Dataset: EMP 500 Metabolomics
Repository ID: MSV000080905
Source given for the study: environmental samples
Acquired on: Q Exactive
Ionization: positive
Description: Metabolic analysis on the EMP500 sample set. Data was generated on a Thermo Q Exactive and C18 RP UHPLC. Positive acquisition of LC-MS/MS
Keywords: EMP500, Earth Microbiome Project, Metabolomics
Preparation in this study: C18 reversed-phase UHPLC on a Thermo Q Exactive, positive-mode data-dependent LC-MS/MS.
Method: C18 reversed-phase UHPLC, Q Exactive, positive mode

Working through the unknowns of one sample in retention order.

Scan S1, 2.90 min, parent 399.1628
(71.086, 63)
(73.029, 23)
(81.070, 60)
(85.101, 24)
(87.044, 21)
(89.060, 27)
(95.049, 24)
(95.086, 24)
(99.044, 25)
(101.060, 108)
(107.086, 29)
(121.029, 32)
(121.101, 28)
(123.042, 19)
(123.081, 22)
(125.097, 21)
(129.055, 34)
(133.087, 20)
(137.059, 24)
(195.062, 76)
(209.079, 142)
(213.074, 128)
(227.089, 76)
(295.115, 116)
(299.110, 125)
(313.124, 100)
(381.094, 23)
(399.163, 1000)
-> Fragment formulas: 299.110 C12H20NaO7+, 295.115 C13H20NaO6+, 213.074 C8H14NaO5+, 209.079 C9H14NaO4+. Ion formula probably C17H28NaO9+.

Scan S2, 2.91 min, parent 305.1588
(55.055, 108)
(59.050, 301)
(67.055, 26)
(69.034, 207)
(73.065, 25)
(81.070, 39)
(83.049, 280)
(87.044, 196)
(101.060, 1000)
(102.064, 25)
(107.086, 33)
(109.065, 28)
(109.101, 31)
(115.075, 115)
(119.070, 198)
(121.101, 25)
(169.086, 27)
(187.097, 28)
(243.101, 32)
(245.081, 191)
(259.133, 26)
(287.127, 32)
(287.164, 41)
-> Assigned ions: 119.070 C5H11O3+, 101.060 C5H9O2+, 87.044 C4H7O2+, 83.049 C5H7O+, 69.034 C4H5O+, 59.050 C3H7O+. C14H25O7+; most likely C14H24O7 as [M+H]+. No structure assigned.

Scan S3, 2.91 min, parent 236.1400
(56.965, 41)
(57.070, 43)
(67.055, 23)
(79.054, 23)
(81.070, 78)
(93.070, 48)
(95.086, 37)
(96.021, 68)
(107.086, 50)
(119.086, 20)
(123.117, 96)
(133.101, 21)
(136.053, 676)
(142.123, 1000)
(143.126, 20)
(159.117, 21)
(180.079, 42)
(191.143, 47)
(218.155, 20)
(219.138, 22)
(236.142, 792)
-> Ion formula probably C11H23ClNO2+. A better scan would help confirm this.
Candidates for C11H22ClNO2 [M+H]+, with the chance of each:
CC1(C)CC(O)CC(C)(C)N1OCCCl (in silico), p=0.10
not listed, p=0.90

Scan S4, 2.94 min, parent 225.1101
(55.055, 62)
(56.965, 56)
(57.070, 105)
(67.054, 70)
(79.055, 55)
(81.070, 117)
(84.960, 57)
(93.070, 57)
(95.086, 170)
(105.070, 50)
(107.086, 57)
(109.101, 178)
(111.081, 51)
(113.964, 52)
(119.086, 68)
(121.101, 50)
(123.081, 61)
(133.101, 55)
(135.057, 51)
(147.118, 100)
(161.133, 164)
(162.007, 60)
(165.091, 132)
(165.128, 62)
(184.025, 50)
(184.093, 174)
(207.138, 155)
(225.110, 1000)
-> C10H18NaO4+; most likely C10H18O4 as [M+Na]+. No structure assigned. A better scan would help confirm this.

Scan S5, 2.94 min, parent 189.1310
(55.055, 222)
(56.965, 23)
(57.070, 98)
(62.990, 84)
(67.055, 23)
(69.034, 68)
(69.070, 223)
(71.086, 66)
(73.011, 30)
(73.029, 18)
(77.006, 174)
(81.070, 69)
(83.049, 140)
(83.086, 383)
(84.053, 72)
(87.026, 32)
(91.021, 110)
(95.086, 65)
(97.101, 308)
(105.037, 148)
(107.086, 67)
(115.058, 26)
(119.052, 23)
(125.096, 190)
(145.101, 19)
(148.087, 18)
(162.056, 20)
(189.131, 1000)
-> Main product ions: 97.101 C7H13+, 83.086 C6H11+. C10H21OS+; most likely C10H20OS as [M+H]+. No structure assigned.

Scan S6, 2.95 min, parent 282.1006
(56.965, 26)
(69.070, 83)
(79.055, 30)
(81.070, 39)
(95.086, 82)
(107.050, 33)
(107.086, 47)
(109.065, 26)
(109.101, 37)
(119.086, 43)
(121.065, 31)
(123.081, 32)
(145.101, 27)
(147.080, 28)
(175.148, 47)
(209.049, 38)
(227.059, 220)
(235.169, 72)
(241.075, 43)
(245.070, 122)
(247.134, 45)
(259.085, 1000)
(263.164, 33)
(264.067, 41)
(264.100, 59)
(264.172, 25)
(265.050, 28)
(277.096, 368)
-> Likely metal adduct ion.

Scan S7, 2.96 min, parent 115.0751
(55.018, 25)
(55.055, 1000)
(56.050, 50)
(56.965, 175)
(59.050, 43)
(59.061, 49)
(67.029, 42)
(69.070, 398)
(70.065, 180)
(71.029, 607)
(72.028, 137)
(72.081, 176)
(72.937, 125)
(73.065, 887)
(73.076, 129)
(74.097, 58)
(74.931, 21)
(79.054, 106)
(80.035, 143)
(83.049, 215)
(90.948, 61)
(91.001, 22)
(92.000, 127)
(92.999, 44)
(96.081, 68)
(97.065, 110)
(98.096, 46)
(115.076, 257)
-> Losses from the precursor: CH4O to 83.049, C2H2O to 73.065, CH2O2 to 69.070, C2H4O2 to 55.055. Fragments with one fitting formula: 73.065 C4H9O+, 69.070 C5H9+, 55.055 C4H7+.

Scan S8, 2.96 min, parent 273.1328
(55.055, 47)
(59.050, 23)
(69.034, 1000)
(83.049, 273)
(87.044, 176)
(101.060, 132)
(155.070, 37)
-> Assigned ions: 101.060 C5H9O2+, 87.044 C4H7O2+, 83.049 C5H7O+, 69.034 C4H5O+. C13H21O6+; most likely C13H20O6 as [M+H]+. No structure assigned.
Candidates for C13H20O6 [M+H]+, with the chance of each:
CC1CCC(=O)OC(C)CC(=O)OC(C)CC(=O)O1 (in silico), p=0.15
CC1CC(=O)OC(CCCC2OC(=O)CC(C)O2)O1, p=0.11
CCC1CC(=O)OC(C)CC(=O)OC(C)CC(=O)O1, p=0.05
C=C(C)C(=O)OCC(CO)(CO)COC(=O)C(=C)C, p=0.04
not listed, p=0.65

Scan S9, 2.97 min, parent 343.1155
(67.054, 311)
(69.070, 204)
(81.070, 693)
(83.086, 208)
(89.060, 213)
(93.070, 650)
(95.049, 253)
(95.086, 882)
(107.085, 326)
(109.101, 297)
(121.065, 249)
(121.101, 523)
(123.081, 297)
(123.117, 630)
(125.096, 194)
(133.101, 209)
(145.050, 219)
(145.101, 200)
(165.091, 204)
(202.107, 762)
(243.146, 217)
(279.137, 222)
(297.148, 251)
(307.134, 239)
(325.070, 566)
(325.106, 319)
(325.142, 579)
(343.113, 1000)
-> Assigned ions: 123.117 C9H15+, 95.086 C7H11+, 93.070 C7H9+, 81.070 C6H9+. C17H20NaO6+; most likely C17H20O6 as [M+Na]+. No structure assigned.

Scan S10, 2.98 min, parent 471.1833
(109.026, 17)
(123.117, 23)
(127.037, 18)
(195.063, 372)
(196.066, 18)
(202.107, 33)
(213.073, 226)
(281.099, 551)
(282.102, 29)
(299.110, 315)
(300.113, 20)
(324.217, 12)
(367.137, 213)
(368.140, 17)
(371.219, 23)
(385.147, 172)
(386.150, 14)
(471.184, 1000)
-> Peaks explained: 385.147 C16H26NaO9+, 367.137 C16H24NaO8+, 299.110 C12H20NaO7+, 281.099 C12H18NaO6+, 213.073 C8H14NaO5+, 195.063 C8H12NaO4+. Likely CC(O)CC(=O)OC(C)CC(=O)OC(C)CC(=O)OC(C)CC(=O)OC(C)CC(=O)O (C20H32O11, [M+Na]+). Class: Carboxylic acids and derivatives.
Candidates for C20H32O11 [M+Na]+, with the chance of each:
CC(O)CC(=O)OC(C)CC(=O)OC(C)CC(=O)OC(C)CC(=O)OC(C)CC(=O)O, p=0.78
not listed, p=0.22

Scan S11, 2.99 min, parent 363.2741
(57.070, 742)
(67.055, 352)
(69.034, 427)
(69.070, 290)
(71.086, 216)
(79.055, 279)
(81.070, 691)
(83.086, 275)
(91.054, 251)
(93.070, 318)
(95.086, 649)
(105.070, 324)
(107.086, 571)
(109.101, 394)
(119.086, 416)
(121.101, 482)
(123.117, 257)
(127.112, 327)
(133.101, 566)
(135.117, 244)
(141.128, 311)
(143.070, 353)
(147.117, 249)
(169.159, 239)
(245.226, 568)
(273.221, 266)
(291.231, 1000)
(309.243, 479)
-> C19H39O6+; most likely C19H38O6 as [M+H]+. No structure assigned. A better scan would help confirm this.

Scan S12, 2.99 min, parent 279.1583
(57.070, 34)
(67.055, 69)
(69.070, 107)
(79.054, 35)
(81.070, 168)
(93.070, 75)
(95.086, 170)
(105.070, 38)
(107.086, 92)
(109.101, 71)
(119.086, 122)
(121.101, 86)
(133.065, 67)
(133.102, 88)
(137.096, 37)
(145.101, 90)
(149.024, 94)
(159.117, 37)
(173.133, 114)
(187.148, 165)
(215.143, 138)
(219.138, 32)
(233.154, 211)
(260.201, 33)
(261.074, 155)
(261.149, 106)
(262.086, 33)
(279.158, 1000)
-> Main product ions: 233.154 C15H21O2+, 95.086 C7H11+, 81.070 C6H9+. C16H23O4+; most likely C16H22O4 as [M+H]+. No structure assigned.

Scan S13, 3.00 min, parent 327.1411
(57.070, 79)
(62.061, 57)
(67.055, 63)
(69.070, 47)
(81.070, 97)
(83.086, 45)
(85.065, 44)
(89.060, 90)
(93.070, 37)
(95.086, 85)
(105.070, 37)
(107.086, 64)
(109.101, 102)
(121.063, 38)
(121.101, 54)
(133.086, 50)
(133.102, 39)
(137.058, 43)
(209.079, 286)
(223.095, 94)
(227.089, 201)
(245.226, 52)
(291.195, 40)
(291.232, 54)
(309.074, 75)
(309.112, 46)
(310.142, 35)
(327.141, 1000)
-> Assigned ions: 227.089 C9H16NaO5+, 209.079 C9H14NaO4+, 109.101 C8H13+, 81.070 C6H9+. Ion formula probably C14H24NaO7+.

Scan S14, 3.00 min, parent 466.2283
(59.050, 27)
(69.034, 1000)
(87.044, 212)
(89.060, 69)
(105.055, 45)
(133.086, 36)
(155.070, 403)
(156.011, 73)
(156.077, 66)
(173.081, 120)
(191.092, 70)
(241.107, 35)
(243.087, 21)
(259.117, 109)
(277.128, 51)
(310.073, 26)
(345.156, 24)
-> Fragments: 173.081 C8H13O4+, 155.070 C8H11O3+, 87.044 C4H7O2+, 69.034 C4H5O+. Tentatively CC(O)CC(=O)OC(C)CC(=O)OC(C)CC(=O)OC(C)CC(=O)OC(C)CC(=O)O (C20H32O11, [M+NH4]+). Class: Carboxylic acids and derivatives.
Candidates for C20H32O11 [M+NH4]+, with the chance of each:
CC(O)CC(=O)OC(C)CC(=O)OC(C)CC(=O)OC(C)CC(=O)OC(C)CC(=O)O, p=0.67
not listed, p=0.33

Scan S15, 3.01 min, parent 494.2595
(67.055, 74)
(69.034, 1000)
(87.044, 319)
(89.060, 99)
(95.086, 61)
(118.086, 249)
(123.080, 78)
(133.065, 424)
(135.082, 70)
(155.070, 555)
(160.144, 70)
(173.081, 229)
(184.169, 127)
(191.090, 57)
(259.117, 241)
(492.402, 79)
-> Main product ions: 155.070 C8H11O3+, 133.065 C9H9O+, 69.034 C4H5O+. Ion formula probably C22H40NO11+. Class: Carboxylic acids and derivatives.

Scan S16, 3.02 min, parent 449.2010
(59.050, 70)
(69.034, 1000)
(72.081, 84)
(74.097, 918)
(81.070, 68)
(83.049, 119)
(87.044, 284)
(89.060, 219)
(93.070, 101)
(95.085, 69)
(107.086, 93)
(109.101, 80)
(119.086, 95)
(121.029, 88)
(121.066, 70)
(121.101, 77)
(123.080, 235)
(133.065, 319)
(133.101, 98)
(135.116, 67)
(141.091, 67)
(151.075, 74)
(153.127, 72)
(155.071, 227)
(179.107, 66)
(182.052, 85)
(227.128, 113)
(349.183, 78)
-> Tentatively CC(O)CC(=O)OC(C)CC(=O)OC(C)CC(=O)OC(C)CC(=O)OC(C)CC(=O)O (C20H32O11, [M+H]+). Class: Carboxylic acids and derivatives. A better scan would help confirm this.
Candidates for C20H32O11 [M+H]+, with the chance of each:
CC(O)CC(=O)OC(C)CC(=O)OC(C)CC(=O)OC(C)CC(=O)OC(C)CC(=O)O, p=0.69
not listed, p=0.31

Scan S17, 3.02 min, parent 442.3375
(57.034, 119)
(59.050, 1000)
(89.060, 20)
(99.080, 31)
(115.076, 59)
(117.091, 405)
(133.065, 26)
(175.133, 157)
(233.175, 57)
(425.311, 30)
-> Fragments: 175.133 C9H19O3+, 117.091 C6H13O2+, 59.050 C3H7O+. Likely PPG (7), CC(O)COC(C)COC(C)COC(C)COC(C)COC(C)COC(C)CO (C21H44O8, [M+NH4]+). Class: Organooxygen compounds.
Candidates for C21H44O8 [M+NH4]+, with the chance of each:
PPG (7), CC(O)COC(C)COC(C)COC(C)COC(C)COC(C)COC(C)CO, p=0.86
CC(O)COCC(C)OCC(C)OCC(C)OCC(C)OCC(C)OCC(C)O, p=0.03
not listed, p=0.11

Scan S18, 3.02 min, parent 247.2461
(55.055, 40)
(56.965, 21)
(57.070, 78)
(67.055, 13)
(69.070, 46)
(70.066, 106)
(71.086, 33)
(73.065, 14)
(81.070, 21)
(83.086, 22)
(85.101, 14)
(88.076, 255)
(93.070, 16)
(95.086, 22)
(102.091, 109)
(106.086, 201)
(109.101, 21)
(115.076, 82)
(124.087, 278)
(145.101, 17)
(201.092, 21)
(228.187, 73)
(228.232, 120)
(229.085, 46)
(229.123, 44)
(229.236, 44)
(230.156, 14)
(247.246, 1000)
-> Ion formula probably C14H32NO2+. What was isolated is the M+1 isotope of that ion.

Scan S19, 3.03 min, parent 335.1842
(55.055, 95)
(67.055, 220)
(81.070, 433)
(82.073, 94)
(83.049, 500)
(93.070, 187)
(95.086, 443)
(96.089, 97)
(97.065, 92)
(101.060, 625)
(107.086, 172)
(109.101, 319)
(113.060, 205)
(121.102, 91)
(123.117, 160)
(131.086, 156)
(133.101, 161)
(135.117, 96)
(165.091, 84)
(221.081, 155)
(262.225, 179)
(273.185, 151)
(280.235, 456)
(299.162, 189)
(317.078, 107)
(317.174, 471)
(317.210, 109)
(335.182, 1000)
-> Tentative formulas, best first: C19H27O5+, score 0.86. If C19H27O5+: peaks explained: 317.174 C19H25O4+, 101.060 C5H9O2+, 83.049 C5H7O+. Losses from the precursor: H2O to 317.174, 2 H2O to 299.162.
